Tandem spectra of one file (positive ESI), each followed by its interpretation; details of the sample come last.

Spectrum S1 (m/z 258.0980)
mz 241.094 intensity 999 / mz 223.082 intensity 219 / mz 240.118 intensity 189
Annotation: Candidate ion formulas, none certain: C11H16NO6+ (score 0.08, explains 29%). tR 0.2 min.

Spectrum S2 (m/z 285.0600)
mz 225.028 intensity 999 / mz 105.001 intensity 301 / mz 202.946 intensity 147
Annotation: Candidate ion formulas, none certain: C11H8F3N4O2+ (score 0.68, explains 62%). Top candidate: [M+H]+ of C11H7F3N4O2. tR 2.6 min.

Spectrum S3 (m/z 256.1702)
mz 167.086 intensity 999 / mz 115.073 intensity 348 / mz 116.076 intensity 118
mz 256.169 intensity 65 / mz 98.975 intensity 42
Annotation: Tentative composition C17H22NO+. tR 3.7 min.
Peak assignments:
- 256.169: C17H22NO+ (precursor)
- 167.086: C13H11+ loss of C4H11NO

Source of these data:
Organism or sample type: Homo sapiens
Mass spectrometer: LTQ Velos ETD
Clinical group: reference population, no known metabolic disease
Material: cerebrospinal fluid
Method: LC-MS/MS lipidomics, positive mode
Dataset: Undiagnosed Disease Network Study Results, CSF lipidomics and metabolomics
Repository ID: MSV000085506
